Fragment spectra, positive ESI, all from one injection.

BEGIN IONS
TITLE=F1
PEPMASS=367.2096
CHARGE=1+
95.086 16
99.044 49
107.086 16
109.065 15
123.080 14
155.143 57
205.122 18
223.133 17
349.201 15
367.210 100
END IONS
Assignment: Best ion formula, uncertain: C20H31O6+. This scan alone may not settle the call. It comes off at 4.1 min.
Peak formulas, by exact mass: 367.210 C20H31O6+ precursor; 349.201 C20H29O5+; 223.133 C13H19O3+; 205.122 C13H17O2+; 155.143 C10H19O+; 109.065 C7H9O+; 107.086 C8H11+; 99.044 C5H7O2+; 95.086 C7H11+

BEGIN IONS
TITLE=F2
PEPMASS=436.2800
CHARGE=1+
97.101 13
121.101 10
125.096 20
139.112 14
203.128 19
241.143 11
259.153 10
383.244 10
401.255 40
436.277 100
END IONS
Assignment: Low-mass fragments fit 97.101 C7H13+. It comes off at 4.1 min.

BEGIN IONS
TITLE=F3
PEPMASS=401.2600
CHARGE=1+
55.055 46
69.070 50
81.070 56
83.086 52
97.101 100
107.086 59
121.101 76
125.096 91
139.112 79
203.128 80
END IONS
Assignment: Low-mass fragments fit 107.086 C8H11+, 97.101 C7H13+, 83.086 C6H11+, 81.070 C6H9+, 69.070 C5H9+, 55.055 C4H7+. It comes off at 4.1 min.

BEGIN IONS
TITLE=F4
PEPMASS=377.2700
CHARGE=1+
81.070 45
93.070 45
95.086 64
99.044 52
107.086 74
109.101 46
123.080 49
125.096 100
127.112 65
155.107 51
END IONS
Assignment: Best ion formula, uncertain: C23H37O4+. Another ion of the same compound would help confirm this. It comes off at 4.1 min.
Peak formulas, by exact mass: 155.107 C9H15O2+; 127.112 C8H15O+; 109.101 C8H13+; 107.086 C8H11+; 99.044 C5H7O2+; 95.086 C7H11+; 93.070 C7H9+; 81.070 C6H9+

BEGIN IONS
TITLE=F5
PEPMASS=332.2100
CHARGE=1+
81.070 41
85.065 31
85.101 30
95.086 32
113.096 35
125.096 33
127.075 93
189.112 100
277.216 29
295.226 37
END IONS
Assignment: Low-mass fragments fit 95.086 C7H11+, 85.101 C6H13+, 85.065 C5H9O+, 81.070 C6H9+. It comes off at 4.1 min.

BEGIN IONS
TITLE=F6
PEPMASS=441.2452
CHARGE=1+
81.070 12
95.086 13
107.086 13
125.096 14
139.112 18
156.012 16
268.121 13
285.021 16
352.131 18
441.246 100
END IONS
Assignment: Best ion formula, uncertain: C21H38NaO8+. Another ion of the same compound would help confirm this. It comes off at 4.1 min.
Peak formulas, by exact mass: 441.246 C21H38NaO8+ precursor; 139.112 C9H15O+; 107.086 C8H11+; 95.086 C7H11+; 81.070 C6H9+

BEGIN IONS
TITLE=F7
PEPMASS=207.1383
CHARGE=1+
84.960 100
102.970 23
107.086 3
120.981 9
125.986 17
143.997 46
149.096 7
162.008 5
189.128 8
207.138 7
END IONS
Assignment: Ion formula C13H19O2+; adduct and structure open. This scan alone may not settle the call. Some main peaks are unassigned, so the spectrum may be mixed. It comes off at 4.1 min.

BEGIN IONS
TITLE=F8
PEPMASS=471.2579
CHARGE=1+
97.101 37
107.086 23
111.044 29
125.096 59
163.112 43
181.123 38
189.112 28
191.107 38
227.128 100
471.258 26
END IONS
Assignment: Best ion formula, uncertain: C24H39O9+. It comes off at 4.1 min.
Peak formulas, by exact mass: 471.258 C24H39O9+ precursor; 227.128 C12H19O4+; 191.107 C12H15O2+; 189.112 C9H17O4+; 181.123 C11H17O2+; 163.112 C11H15O+; 111.044 C6H7O2+; 107.086 C8H11+; 97.101 C7H13+

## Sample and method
Species: Homo sapiens
Acquired on: Q Exactive
Preparation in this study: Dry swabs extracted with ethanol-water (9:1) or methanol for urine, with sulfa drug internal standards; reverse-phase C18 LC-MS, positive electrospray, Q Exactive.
Sample: method: C18 positive ESI, Q Exactive; extract: ethanol-water (9:1); material: nasal cavity; clinical group: healthy
Data set: Amerindians UrbanizationGradient
Tags: feces, urine, skin, urban
